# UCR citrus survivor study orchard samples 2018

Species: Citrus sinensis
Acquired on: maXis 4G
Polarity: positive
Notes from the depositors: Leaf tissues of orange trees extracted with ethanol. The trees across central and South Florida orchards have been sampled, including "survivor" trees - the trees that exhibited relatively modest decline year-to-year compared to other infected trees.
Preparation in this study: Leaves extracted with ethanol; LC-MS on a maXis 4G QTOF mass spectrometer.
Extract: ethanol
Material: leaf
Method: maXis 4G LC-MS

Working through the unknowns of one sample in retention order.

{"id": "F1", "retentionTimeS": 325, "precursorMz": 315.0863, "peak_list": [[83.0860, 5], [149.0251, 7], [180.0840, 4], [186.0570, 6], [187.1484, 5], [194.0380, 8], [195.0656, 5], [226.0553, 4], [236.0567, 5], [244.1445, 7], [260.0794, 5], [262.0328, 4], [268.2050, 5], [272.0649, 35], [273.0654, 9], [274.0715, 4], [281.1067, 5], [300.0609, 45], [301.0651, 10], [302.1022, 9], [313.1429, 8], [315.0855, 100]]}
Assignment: Composition C17H15O6+; not identified further.

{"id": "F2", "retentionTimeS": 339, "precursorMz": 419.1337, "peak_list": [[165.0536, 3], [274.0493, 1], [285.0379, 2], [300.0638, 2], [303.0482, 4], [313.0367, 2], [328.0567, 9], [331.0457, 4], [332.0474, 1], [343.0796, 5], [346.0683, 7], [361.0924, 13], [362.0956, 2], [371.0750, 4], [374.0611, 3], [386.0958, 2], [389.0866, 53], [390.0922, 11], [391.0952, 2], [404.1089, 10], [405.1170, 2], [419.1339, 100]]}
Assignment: Tentatively 7-Hydroxy-3,3',4',5,6,8-hexamethoxyflavone, COc1ccc(-c2oc3c(OC)c(O)c(OC)c(OC)c3c(=O)c2OC)cc1OC or a related isomer (C21H22O9, [M+H]+).
Peak assignments: 165.0536 = C9H9O3+; 303.0482 = C15H11O7+ (loss of C6H12O2); 328.0567 = C17H12O7+•; 343.0796 = C18H15O7+ (loss of C3H8O2); 346.0683 = C17H14O8+•; 361.0924 = C18H17O8+ (loss of C3H6O); 371.0750 = C19H15O8+ (loss of C2H8O); 389.0866 = C19H17O9+ (loss of C2H6); 404.1089 = C20H20O9+•; 405.1170 = C20H21O9+ (loss of CH2); 419.1339 = precursor
Chance of each structure for C21H22O9 [M+H]+: 30% COc1ccc(-c2oc3c(OC)c(OC)c(OC)c(O)c3c(=O)c2OC)cc1OC; 7% Natsudaidain, COc1ccc(-c2oc3c(OC)c(OC)c(OC)c(OC)c3c(=O)c2O)cc1OC; 5% 7-Hydroxy-3,3',4',5,6,8-hexamethoxyflavone, COc1ccc(-c2oc3c(OC)c(O)c(OC)c(OC)c3c(=O)c2OC)cc1OC; 3% Gardenin A, COc1cc(-c2cc(=O)c3c(O)c(OC)c(OC)c(OC)c3o2)cc(OC)c1OC; 55% other

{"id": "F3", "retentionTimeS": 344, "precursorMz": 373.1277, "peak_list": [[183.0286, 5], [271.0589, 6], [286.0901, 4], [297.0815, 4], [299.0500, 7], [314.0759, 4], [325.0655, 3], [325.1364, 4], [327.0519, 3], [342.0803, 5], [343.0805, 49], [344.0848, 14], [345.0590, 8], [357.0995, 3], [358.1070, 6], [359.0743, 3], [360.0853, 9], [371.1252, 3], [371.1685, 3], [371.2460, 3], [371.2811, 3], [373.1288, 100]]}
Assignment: Tentatively Tangeritin, COc1ccc(-c2cc(=O)c3c(OC)c(OC)c(OC)c(OC)c3o2)cc1 or a related isomer (C20H20O7, [M+H]+). Likely class: Flavonoids.
Peak assignments: 183.0286 = C8H7O5+ (loss of C12H14O2); 271.0589 = C15H11O5+ (loss of C5H10O2); 343.0805 = C18H15O7+ (loss of C2H6); 373.1288 = precursor
Chance of each structure for C20H20O7 [M+H]+: 22% Tangeritin, COc1ccc(-c2cc(=O)c3c(OC)c(OC)c(OC)c(OC)c3o2)cc1; 9% Sinensetin, COc1ccc(-c2cc(=O)c3c(OC)c(OC)c(OC)cc3o2)cc1OC; 5% Auranetin, COc1ccc(-c2oc3c(OC)c(OC)c(OC)cc3c(=O)c2OC)cc1; 4% 5,6,7,8-tetramethoxy-2-(3-methoxyphenyl)chromen-4-one, COc1cccc(-c2cc(=O)c3c(OC)c(OC)c(OC)c(OC)c3o2)c1; 60% other

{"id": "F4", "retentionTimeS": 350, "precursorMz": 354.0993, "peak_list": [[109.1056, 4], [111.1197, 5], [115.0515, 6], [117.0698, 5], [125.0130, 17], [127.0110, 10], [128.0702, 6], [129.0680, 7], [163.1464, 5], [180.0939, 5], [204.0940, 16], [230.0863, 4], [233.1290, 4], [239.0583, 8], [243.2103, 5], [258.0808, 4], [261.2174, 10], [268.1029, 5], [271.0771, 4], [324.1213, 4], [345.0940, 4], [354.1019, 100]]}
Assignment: Low-mass fragments fit 128.0702 C6H10NO2+, 117.0698 C9H9+. No confident formula. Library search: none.

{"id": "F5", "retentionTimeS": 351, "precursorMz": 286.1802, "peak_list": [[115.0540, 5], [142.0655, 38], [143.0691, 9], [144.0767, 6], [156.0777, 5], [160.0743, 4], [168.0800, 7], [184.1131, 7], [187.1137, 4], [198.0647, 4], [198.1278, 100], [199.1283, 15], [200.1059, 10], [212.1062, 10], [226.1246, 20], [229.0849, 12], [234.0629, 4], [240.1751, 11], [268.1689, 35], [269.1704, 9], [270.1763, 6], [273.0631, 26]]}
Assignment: Composition C18H24NO2+; not identified further. This scan alone may not settle the call.
Peak assignments: 115.0540 = C9H7+ (loss of C9H17NO2); 142.0655 = C10H8N+ (loss of C8H16O2); 160.0743 = C10H10NO+ (loss of C8H14O); 168.0800 = C12H10N+ (loss of C6H14O2); 198.1278 = C14H16N+ (loss of C4H8O2); 200.1059 = C13H14NO+ (loss of C5H10O); 212.1062 = C14H14NO+ (loss of C4H10O); 240.1751 = C17H22N+ (loss of CH2O2); 268.1689 = C18H22NO+ (loss of H2O)

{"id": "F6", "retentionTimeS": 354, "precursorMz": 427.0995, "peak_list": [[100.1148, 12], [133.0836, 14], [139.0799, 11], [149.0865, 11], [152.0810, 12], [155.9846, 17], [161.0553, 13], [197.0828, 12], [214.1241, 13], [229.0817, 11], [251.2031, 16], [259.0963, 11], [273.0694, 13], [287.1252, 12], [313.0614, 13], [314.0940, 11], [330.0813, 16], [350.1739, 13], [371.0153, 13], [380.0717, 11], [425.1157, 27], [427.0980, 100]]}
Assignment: Ion formula probably C20H20NaO9+. This scan alone may not settle the call. Some main peaks are unassigned, so the spectrum may be mixed.

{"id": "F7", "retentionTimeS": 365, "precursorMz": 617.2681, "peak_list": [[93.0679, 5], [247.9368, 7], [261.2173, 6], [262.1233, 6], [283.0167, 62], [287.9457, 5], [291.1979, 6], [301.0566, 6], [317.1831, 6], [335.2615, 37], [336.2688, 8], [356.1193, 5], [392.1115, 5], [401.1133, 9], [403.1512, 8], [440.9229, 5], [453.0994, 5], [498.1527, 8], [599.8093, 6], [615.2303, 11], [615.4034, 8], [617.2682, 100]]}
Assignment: Ion formula probably C27H47NaO12P+. Another ion of the same compound would help confirm this.

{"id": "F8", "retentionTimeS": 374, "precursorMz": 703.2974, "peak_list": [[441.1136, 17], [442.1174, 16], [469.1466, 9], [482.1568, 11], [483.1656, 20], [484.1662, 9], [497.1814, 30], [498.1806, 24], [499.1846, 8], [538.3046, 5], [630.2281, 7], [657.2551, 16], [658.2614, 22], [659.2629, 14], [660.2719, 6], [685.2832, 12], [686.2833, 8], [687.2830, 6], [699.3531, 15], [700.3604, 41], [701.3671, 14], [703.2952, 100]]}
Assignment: Precursor loses H2O to 685.2832, C2H6O to 657.2551. No confident formula. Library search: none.

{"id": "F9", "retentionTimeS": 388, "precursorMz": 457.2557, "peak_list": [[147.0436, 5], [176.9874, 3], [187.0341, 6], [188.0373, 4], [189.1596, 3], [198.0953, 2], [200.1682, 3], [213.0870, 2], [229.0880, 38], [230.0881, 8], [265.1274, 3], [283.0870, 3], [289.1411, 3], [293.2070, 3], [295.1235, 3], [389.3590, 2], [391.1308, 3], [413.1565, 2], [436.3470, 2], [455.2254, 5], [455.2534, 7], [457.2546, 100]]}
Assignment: Ion formula probably C25H38NaO6+. This scan alone may not settle the call.

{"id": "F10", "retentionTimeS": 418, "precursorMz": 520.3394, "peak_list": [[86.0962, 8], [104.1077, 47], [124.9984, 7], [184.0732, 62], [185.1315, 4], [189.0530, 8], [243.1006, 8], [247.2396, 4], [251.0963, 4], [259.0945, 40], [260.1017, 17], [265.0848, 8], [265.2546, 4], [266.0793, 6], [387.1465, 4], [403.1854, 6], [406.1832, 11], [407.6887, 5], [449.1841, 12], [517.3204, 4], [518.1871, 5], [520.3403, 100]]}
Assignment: Tentatively the lipid LPC 18:2 (C26H50NO7P, [M+H]+).
Peak assignments: 86.0962 = C5H12N+; 124.9984 = C2H6O4P+; 184.0732 = C5H15NO4P+; 185.1315 = C14H17+; 189.0530 = C11H9O3+; 243.1006 = C15H15O3+; 247.2396 = C18H31+; 520.3403 = precursor

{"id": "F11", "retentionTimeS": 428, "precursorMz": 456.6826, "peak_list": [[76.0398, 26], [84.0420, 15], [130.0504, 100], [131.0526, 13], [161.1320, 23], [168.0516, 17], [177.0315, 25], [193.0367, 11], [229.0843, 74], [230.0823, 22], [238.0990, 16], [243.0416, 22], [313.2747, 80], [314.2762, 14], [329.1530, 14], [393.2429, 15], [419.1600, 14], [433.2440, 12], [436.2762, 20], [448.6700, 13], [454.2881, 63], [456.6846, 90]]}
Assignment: Low-mass fragments fit 161.1320 C12H17+, 76.0398 C2H6NO2+. No confident formula. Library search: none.

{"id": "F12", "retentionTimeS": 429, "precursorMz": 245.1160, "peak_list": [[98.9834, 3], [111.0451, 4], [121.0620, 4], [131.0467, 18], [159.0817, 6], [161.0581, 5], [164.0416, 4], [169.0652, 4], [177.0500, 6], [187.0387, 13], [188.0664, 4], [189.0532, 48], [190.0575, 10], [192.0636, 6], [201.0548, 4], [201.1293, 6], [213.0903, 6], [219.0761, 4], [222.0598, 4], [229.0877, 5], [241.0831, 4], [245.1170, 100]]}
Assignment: Tentatively Osthole, COc1ccc2ccc(=O)oc2c1CC=C(C)C or a related isomer (C15H16O3, [M+H]+). Likely class: Coumarins and derivatives.
Peak assignments: 161.0581 = C10H9O2+ (loss of C5H8O); 187.0387 = C11H7O3+ (loss of C4H10); 189.0532 = C11H9O3+ (loss of C4H8); 201.0548 = C12H9O3+ (loss of C3H8); 213.0903 = C14H13O2+ (loss of CH4O); 245.1170 = precursor
Chance of each structure for C15H16O3 [M+H]+: 35% Osthole, COc1ccc2ccc(=O)oc2c1CC=C(C)C; 5% 7-methoxy-8-pent-2-enylchromen-2-one, CCC=CCc1c(OC)ccc2ccc(=O)oc12; 4% 7-methoxy-8-(3-methylbut-3-enyl)chromen-2-one, C=C(C)CCc1c(OC)ccc2ccc(=O)oc12; 56% other

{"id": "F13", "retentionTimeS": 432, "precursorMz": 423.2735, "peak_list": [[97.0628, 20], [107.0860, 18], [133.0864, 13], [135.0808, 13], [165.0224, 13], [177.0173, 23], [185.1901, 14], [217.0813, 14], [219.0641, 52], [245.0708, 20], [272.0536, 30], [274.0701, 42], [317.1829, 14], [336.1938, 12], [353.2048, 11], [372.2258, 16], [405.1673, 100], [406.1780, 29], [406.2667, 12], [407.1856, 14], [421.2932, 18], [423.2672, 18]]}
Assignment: Ion formula probably C24H39O6+. This scan alone may not settle the call. Some main peaks are unassigned, so the spectrum may be mixed.

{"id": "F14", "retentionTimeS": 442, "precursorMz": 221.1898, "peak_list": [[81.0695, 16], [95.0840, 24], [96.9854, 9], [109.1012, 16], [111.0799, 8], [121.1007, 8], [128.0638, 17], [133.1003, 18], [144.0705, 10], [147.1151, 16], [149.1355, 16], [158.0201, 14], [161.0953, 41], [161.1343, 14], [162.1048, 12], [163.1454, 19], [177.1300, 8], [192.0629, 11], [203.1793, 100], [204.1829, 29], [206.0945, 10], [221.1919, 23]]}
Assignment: Composition C15H25O+; not identified further. Some main peaks are unassigned, so the spectrum may be mixed.

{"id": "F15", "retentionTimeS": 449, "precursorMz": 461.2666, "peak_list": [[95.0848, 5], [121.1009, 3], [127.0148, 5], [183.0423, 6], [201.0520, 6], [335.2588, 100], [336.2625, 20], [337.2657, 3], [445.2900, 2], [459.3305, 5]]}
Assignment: Ion C23H42O7P+, likely [M+H]+ of C23H41O7P; structure open.
